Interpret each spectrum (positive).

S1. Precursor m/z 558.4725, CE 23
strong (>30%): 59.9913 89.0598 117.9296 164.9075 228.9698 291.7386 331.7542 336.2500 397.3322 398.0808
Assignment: Tentative composition C32H64NO6+. Some main peaks are unassigned, so the spectrum may be mixed. Observed at 408 s.

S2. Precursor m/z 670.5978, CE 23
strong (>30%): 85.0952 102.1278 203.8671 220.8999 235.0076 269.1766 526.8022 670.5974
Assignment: Tentative composition C40H80NO6+. A better scan would help confirm this. Observed at 408 s.

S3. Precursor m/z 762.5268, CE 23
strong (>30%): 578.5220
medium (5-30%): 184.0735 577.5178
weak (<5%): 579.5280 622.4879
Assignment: Ion formula C40H77NO10P+; adduct and structure open. Observed at 410 s.

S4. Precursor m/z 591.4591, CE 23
strong (>30%): 591.4598 [C34H64NaO6+ (precursor)]
weak (<5%): 69.0700 [C5H9+] 71.0856 [C5H11+] 81.0700 [C6H9+] 83.0856 [C6H11+] 85.1013 [C6H13+] 95.0856 [C7H11+] 97.1013 [C7H13+] 109.1013 [C8H13+] 123.1168 [C9H15+] 135.1169 [C10H15+] 137.1324 [C10H17+] 253.2527 [C17H33O+] 265.2526 [C18H33O+] 327.2892 [C20H39O3+]
Assignment: Tentative composition C34H64NaO6+. Observed at 411 s.

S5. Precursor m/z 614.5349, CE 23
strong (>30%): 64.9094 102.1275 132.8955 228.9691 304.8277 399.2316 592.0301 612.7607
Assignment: Tentative composition C36H72NO6+. A better scan would help confirm this. Some main peaks are unassigned, so the spectrum may be mixed. Observed at 412 s.

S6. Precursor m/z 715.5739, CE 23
strong (>30%): 184.0732 [C5H15NO4P+]
weak (<5%): 715.5819 [C40H80N2O6P+ (precursor)]
Assignment: Likely the lipid SM 35:2;O2 (C40H79N2O6P, [M+H]+). Observed at 412 s.

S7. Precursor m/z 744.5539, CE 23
strong (>30%): 184.0732 [C5H15NO4P+]
medium (5-30%): 744.5521 [C41H79NO8P+ (precursor)]
Assignment: C41H79NO8P+; most likely C41H78NO8P as [M+H]+. No structure assigned. Likely class: Glycerophospholipids. Observed at 413 s.

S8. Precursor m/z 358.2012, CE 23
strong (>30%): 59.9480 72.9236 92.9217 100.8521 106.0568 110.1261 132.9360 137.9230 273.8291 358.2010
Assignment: Likely siloxane background ion. A better scan would help confirm this. Observed at 415 s.

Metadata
Organism or sample type: Homo sapiens
Acquired on: Thermo Orbitrap Exploris 240
Sample metadata: treatment: HCMV infection (TB40/E-GFP); material: cultured fibroblast cells; time: 48 hours post infection; strain: HFF-hTERT fibroblasts
Project: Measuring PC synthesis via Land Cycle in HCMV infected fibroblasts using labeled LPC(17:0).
